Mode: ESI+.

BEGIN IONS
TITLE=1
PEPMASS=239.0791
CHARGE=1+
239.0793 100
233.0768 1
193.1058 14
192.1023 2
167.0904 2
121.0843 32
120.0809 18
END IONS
The ion is C12H12N2NaO2+. Another ion of the same compound would help confirm this. tR 2.4 min.

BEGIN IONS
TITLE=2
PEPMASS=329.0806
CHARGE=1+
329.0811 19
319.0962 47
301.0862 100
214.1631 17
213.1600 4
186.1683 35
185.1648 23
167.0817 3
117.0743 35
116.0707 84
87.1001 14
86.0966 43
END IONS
Neutral losses: CO to 301.0862. Low-mass fragments fit 116.0707 C5H10NO2+, 86.0966 C5H12N+. Commonly read as 86.0966 (leucine or isoleucine immonium), though other structures fit. Formula: undetermined. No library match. tR 2.5 min.

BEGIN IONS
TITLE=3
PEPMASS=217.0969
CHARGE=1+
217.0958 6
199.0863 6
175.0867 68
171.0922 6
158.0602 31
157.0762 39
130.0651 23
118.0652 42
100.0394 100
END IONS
[M+H]+ of C12H12N2O2, probably N-Acetyl-beta-oxotryptamine, CC(=O)NCC(=O)c1c[nH]c2ccccc12. Confidence 0.70. tR 2.5 min.
Structure candidates for C12H12N2O2 [M+H]+, most likely first: N-Acetyl-beta-oxotryptamine, CC(=O)NCC(=O)c1c[nH]c2ccccc12: 0.70; N-[(1S)-1-(1H-indol-3-yl)-2-oxoethyl]acetamide, CC(=O)NC(C=O)c1c[nH]c2ccccc12: 0.04; other: 0.26
Peaks: 100.0394: C4H6NO2+ (C8H7N lost); 118.0652: C8H8N+ (C4H5NO2 lost); 130.0651: C9H8N+ indolylmethyl (quinolinium); 157.0762: C10H9N2+ (C2H4O2 lost); 158.0602: C10H8NO+ (C2H5NO lost); 171.0922: C11H11N2+ (CH2O2 lost); 175.0867: C10H11N2O+ (C2H2O lost); 199.0863: C12H11N2O+ (H2O lost); 217.0958: precursor

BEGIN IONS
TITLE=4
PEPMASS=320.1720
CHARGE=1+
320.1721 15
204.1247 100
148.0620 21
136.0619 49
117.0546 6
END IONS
Ion C15H22N5O3+, likely [M+H]+ of C15H21N5O3; structure open. Confidence 0.99. tR 2.5 min.
Structure candidates for C15H21N5O3 [M+H]+, most likely first: CC(C)=CCNc1ncnc2c1ncn2C1CC(O)C(CO)O1: 0.30; 5  -Deoxy-deoxyzeatin riboside, CC(C)=CCNc1ncnc2c1ncn2C1OC(C)C(O)C1O: 0.04; other: 0.66
Peaks: 117.0546: C5H9O3+; 136.0619: C5H6N5+ (C10H16O3 lost); 148.0620: C6H6N5+ (C9H16O3 lost); 204.1247: C10H14N5+ (C5H8O3 lost); 320.1721: precursor

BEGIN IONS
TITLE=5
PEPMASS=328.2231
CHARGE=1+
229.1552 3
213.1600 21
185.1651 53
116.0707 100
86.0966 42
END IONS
[M+H]+ of C16H29N3O4; a weak lead is Leu-Val-Pro, CC(C)CC(N)C(=O)NC(C(=O)N1CCCC1C(=O)O)C(C)C or something close to it. Confidence 0.52. tR 2.5 min.
Structure candidates for C16H29N3O4 [M+H]+, most likely first: Ile-Val-Pro, CCC(C)C(N)C(=O)NC(C(=O)N1CCCC1C(=O)O)C(C)C: 0.10; Val-Ile-Pro, CCC(C)C(NC(=O)C(N)C(C)C)C(=O)N1CCCC1C(=O)O: 0.08; Leu-Val-Pro, CC(C)CC(N)C(=O)NC(C(=O)N1CCCC1C(=O)O)C(C)C: 0.06; Val-Leu-Pro, CC(C)CC(NC(=O)C(N)C(C)C)C(=O)N1CCCC1C(=O)O: 0.04; other: 0.72
Peaks: 86.0966: C5H12N+; 116.0707: C5H10NO2+; 185.1651: C10H21N2O+ (C6H9NO3 lost); 213.1600: C11H21N2O2+ (C5H9NO2 lost)

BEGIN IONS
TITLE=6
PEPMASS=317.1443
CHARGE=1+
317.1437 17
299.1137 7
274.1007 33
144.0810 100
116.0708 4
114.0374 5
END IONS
Low-mass fragments fit 144.0810 C10H10N+. Candidate ion formulas, none certain: C16H21N4OS+ (score 0.42, explains 81%). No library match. tR 2.5 min.

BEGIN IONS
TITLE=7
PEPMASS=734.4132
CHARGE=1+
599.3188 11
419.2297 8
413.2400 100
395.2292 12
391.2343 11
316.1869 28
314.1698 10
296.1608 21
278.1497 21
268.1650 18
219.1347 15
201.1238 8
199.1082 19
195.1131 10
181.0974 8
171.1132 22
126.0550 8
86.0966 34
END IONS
Low-mass fragments fit 171.1132 C8H15N2O2+, 126.0550 C6H8NO2+, 86.0966 C5H12N+. Commonly read as 86.0966 (leucine or isoleucine immonium), though other structures fit. Formula: undetermined. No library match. tR 2.6 min.

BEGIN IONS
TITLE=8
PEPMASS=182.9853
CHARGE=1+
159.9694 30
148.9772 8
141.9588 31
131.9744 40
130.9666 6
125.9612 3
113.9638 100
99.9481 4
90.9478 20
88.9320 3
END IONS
Likely inorganic or metal-containing ion. Confidence 0.80. tR 2.7 min.

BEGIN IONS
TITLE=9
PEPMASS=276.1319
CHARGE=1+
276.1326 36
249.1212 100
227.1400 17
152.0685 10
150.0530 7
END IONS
Tentative composition C12H19N3NaO3+. Confidence 0.54. tR 2.7 min.
Peaks: 150.0530: C6H9NNaO2+ (C6H10N2O lost); 152.0685: C6H11NNaO2+ (C6H8N2O lost); 227.1400: C11H19N2O3+ (CNNa lost); 249.1212: C11H18N2NaO3+ (HCN lost); 276.1326: precursor

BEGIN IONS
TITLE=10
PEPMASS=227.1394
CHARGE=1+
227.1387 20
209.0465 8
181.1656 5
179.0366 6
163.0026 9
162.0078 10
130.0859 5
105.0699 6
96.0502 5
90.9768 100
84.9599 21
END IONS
Low-mass fragments fit 130.0859 C6H12NO2+, 105.0699 C8H9+. Formula: undetermined. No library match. tR 2.8 min.

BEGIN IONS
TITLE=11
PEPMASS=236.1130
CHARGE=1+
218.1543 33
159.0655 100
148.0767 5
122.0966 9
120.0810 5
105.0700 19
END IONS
[M+NH4]+ of C9H14O6, probably triacetin, CC(=O)OCC(COC(C)=O)OC(C)=O. Confidence 0.78. tR 2.9 min.
Structure candidates for C9H14O6 [M+NH4]+, most likely first: triacetin, CC(=O)OCC(COC(C)=O)OC(C)=O: 0.78; 1,1-diacetyloxypropan-2-yl acetate, CC(=O)OC(C)C(OC(C)=O)OC(C)=O: 0.05; [2-acetyloxy-2-(2-oxopropoxy)ethyl] acetate, CC(=O)COC(COC(C)=O)OC(C)=O: 0.04; other: 0.13
Peaks: 105.0700: C8H9+ (CH9NO6 lost); 159.0655: C7H11O4+ (C2H7NO2 lost)

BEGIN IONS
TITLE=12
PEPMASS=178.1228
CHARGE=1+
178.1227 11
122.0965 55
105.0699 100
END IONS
Ion C11H16NO+, likely [M+H]+ of C11H15NO; structure open. Confidence 0.84. tR 3.0 min.
Structure candidates for C11H15NO [M+H]+, most likely first: N-Phenethylpropionamide, CCC(=O)NCCc1ccccc1: 0.31; other: 0.69
Peaks: 105.0699: C8H9+ (C3H7NO lost); 122.0965: C8H12N+ (C3H4O lost); 178.1227: precursor

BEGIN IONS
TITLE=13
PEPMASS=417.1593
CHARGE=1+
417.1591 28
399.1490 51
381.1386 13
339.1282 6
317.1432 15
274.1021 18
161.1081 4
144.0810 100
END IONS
Ion C20H25N4O4S+, likely [M+H]+ of C20H24N4O4S; structure open. Confidence 0.76. tR 3.1 min.
Peaks: 144.0810: C10H10N+; 274.1021: C16H18O2S+•; 317.1432: C16H21N4OS+ (C4H4O3 lost); 339.1282: C18H19N4OS+ (C2H6O3 lost); 381.1386: C20H21N4O2S+ (2 H2O lost); 399.1490: C20H23N4O3S+ (H2O lost); 417.1591: precursor

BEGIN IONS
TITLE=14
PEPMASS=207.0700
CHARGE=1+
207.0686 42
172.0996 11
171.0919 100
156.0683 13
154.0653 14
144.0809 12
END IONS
Ion C11H12ClN2+, likely [M+H]+ of C11H11ClN2; structure open. Confidence 0.81. tR 3.3 min.
Peaks: 144.0809: C10H10N+ (CH2ClN lost); 171.0919: C11H11N2+ (HCl lost); 172.0996: C11H12N2+•; 207.0686: precursor

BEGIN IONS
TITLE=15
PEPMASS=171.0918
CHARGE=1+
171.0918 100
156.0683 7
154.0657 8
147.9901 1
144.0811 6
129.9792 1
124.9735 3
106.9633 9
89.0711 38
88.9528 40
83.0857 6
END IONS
Tentative composition C11H11N2+. May be an in-source fragment. tR 3.3 min.

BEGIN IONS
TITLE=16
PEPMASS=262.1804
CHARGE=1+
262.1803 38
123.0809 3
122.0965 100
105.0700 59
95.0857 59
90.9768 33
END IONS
Ion C16H24NO2+, likely [M+H]+ of C16H23NO2; structure open. Confidence 0.82. tR 3.6 min.
Peaks: 95.0857: C7H11+ (C9H13NO2 lost); 105.0700: C8H9+ (C8H15NO2 lost); 122.0965: C8H12N+ (C8H12O2 lost); 262.1803: precursor

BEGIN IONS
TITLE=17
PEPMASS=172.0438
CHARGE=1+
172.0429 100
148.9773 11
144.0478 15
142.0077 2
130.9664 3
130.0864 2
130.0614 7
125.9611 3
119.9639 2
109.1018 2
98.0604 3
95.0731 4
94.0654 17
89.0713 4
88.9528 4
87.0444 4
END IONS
Neutral losses: CO to 144.0478. Low-mass fragments fit 98.0604 C5H8NO+, 94.0654 C6H8N+, 87.0444 C4H7O2+. Formula: undetermined. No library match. tR 3.8 min.

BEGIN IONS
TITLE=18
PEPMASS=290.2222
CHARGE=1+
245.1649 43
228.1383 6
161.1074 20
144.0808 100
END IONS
Ion C17H28N3O+, likely [M+NH4]+ of C17H24N2O; structure open. Likely class: Indoles and derivatives. Confidence 0.87. tR 3.9 min.
Structure candidates for C17H24N2O [M+NH4]+, most likely first: C7:0 Tryptamine, CCCCCCC(=O)NCCc1c[nH]c2ccccc12 (in silico): 0.15; other: 0.85
Peaks: 144.0808: C10H10N+ (C7H18N2O lost); 161.1074: C10H13N2+ (C7H15NO lost); 245.1649: C15H21N2O+ (C2H7N lost)

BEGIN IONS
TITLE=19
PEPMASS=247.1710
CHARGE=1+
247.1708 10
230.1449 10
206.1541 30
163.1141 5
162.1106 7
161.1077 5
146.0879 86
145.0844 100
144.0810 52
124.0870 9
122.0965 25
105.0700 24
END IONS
Low-mass fragments fit 105.0700 C8H9+. Formula: undetermined. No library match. tR 3.9 min.

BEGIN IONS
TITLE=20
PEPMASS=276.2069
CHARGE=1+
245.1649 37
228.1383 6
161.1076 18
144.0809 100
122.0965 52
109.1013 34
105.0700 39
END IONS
Ion C16H26N3O+, likely [M+H]+ of C16H25N3O; structure open. Confidence 0.87. tR 3.9 min.
Peaks: 105.0700: C8H9+ (C8H17N3O lost); 109.1013: C8H13+ (C8H13N3O lost); 122.0965: C8H12N+ (C8H14N2O lost); 144.0809: C10H10N+ (C6H16N2O lost); 161.1076: C10H13N2+ (C6H13NO lost); 245.1649: C15H21N2O+ (CH5N lost)

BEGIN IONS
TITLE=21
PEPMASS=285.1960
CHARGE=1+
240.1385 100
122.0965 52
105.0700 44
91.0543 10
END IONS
Tentative composition C18H25N2O+. Confidence 0.65. tR 4.1 min.
Peaks: 91.0543: C7H7+ (C11H18N2O lost); 105.0700: C8H9+ (C10H16N2O lost); 122.0965: C8H12N+ (C10H13NO lost); 240.1385: C16H18NO+ (C2H7N lost)

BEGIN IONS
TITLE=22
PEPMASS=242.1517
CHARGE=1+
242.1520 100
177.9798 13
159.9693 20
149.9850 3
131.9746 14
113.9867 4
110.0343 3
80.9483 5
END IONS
The ion is C14H21NNaO+. Another ion of the same compound would help confirm this. tR 4.4 min.

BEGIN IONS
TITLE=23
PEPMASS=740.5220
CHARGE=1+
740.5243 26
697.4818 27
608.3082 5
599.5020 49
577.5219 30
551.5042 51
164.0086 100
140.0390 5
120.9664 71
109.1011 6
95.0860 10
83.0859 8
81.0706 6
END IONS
Ion C39H76NNaO8P+, likely [M+Na]+ of C39H76NO8P; structure open. Confidence 0.86. tR 5.6 min.
Peaks: 81.0706: C6H9+; 83.0859: C6H11+; 95.0860: C7H11+; 109.1011: C8H13+; 164.0086: C2H8NNaO4P+; 551.5042: C35H67O4+ (C4H9NNaO4P lost); 599.5020: C37H68NaO4+ (C2H8NO4P lost); 740.5243: precursor

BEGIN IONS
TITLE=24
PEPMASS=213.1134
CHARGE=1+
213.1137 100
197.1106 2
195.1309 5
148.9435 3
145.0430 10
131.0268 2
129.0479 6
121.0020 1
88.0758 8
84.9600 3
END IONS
Tentative composition C12H13N4+. Another ion of the same compound would help confirm this. tR 7.7 min.

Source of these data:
Listed for the study as a whole: Pseudomonas, Bacillus
Instrument: Q Exactive
Medium: LB
Strain: 3610
Time: 96 hours
Study: Pseud Bac timecourse
